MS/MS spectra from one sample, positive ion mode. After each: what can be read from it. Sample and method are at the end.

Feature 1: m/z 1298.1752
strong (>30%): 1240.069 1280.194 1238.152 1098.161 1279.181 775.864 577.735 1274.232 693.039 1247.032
Ion formula probably C90H153O4+. This ion alone may not settle the call. RT = 1774 s

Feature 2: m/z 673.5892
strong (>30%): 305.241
Ion formula probably C45H78NaO2+. This scan alone may not settle the call. RT = 1776 s

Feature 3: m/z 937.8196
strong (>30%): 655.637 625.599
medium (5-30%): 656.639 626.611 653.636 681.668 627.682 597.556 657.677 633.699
Ion formula C59H110NaO6+; adduct and structure open. This scan alone may not settle the call. RT = 1776 s

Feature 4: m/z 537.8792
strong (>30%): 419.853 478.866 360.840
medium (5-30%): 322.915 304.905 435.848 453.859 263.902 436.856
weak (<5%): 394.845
Reads as inorganic or metal-containing ion. RT = 1780 s

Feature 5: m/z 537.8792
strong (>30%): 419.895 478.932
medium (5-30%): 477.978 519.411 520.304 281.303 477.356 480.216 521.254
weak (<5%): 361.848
Reads as inorganic or metal-containing ion. RT = 1780 s

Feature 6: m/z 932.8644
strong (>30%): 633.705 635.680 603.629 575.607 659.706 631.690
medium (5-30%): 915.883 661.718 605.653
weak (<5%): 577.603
Ion formula probably C59H114NO6+. RT = 1782 s

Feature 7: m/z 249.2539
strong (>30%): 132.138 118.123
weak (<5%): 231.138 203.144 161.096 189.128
Fragments with one fitting formula: 132.138 C7H18NO+, 118.123 C6H16NO+. No formula scored well. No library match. RT = 1787 s

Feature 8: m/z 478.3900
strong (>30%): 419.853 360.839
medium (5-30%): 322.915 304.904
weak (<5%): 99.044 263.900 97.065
Ion formula probably C29H52NO4+. This scan alone may not settle the call. Some main peaks are unassigned, so the spectrum may be mixed. RT = 1787 s

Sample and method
Organism: Homo sapiens
Acquired on: LTQ Velos ETD
Material: blood plasma
Clinical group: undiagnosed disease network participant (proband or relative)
Method: LC-MS/MS lipidomics, positive mode
Data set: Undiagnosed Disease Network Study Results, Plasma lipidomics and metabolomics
